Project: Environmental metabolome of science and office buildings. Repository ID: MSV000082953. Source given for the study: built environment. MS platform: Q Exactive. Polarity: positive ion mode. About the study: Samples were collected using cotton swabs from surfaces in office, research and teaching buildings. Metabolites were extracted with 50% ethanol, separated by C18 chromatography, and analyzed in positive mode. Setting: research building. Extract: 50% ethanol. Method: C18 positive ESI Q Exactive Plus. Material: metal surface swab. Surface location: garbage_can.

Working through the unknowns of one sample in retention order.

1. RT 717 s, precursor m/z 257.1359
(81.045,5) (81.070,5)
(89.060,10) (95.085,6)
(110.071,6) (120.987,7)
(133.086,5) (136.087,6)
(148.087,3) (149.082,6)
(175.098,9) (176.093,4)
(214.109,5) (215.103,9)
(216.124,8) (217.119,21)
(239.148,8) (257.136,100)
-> Low-mass fragments fit 149.082 C7H9N4+, 148.087 C8H10N3+, 136.087 C7H10N3+, 133.086 C6H13O3+, 110.071 C5H8N3+, 95.085 C7H11+, 89.060 C4H9O2+, 81.070 C6H9+, 81.045 C4H5N2+. Often a marker: 133.086 (polyethylene glycol unit), 110.071 (histidine immonium), 89.060 (polyethylene glycol unit); isomers are possible.

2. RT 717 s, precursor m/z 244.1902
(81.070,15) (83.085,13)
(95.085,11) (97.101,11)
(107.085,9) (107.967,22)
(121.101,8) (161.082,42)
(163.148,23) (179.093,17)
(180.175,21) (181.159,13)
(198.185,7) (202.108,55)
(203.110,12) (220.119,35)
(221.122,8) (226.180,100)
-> C13H26NO3+; most likely C13H25NO3 as [M+H]+. No structure assigned.
Assigned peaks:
- 81.070 = C6H9+
- 83.085 = C6H11+
- 95.085 = C7H11+
- 97.101 = C7H13+
- 107.085 = C8H11+
- 121.101 = C9H13+
- 163.148 = C12H19+ (loss of CH7NO3)
- 180.175 = C12H22N+ (loss of CH2O2 + H2O)
- 181.159 = C12H21O+ (loss of CH5NO2)
- 198.185 = C12H24NO+ (loss of CH2O2)
- 226.180 = C13H24NO2+ (loss of H2O)
Candidates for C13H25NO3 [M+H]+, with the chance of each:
- 13-amino-13-oxotridecanoic acid, NC(=O)CCCCCCCCCCCC(=O)O (in silico): 13%
- 12-formamidododecanoic acid, O=CNCCCCCCCCCCCC(=O)O: 3%
- not listed: 84%

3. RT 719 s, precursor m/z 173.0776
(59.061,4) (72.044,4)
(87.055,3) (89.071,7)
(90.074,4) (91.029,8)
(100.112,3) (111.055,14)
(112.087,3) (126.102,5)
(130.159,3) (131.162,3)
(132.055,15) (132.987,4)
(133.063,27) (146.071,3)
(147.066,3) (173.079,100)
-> Low-mass fragments fit 112.087 C5H10N3+, 111.055 C5H7N2O+.

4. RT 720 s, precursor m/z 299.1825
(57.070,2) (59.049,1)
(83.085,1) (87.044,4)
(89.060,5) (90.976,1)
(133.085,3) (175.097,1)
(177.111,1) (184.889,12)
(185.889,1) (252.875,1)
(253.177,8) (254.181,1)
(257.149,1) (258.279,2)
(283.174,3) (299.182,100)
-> Neutral losses: CH2O2 to 253.177. Low-mass fragments fit 133.085 C6H13O3+, 89.060 C4H9O2+, 87.044 C4H7O2+, 83.085 C6H11+, 59.049 C3H7O+, 57.070 C4H9+. Often a marker: 133.085 (polyethylene glycol unit), 89.060 (polyethylene glycol unit); isomers are possible.

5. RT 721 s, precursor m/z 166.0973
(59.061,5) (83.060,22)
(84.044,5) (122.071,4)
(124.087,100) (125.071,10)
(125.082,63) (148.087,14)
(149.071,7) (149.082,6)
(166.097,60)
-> C8H12N3O+; most likely C8H11N3O as [M+H]+. No structure assigned.
Assigned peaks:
- 59.061 = C2H7N2+
- 83.060 = C4H7N2+ (loss of C4H5NO)
- 84.044 = C4H6NO+ (loss of C4H6N2)
- 122.071 = C6H8N3+ (loss of C2H4O)
- 124.087 = C6H10N3+ (loss of C2H2O)
- 125.071 = C6H9N2O+ (loss of C2H3N)
- 148.087 = C8H10N3+ (loss of H2O)
- 149.071 = C8H9N2O+ (loss of NH3)
- 166.097 = precursor
Candidates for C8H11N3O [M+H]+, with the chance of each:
- N-(2,5-dimethylpyrimidin-4-yl)acetamide, CC(=O)Nc1nc(C)ncc1C (in silico): 9%
- CC(=O)Nc1cnc(C)nc1C (in silico): 4%
- CC(=O)Nc1nc(C)cnc1C (in silico): 4%
- not listed: 83%

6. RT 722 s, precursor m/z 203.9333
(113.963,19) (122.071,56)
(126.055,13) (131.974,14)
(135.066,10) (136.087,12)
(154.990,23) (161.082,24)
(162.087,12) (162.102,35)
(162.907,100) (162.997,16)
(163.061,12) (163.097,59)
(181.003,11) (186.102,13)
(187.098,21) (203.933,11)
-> Not annotated.

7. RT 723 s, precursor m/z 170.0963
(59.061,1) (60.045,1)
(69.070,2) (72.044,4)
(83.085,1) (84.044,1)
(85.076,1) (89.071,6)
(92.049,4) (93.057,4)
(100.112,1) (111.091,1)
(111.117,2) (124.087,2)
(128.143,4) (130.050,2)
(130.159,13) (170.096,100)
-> Best ion formula, uncertain: C12H12N+.

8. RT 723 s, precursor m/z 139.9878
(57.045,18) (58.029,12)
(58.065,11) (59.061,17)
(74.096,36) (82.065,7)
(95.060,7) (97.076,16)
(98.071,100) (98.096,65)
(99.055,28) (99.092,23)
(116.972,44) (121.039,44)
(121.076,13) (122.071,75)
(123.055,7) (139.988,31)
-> No annotation.
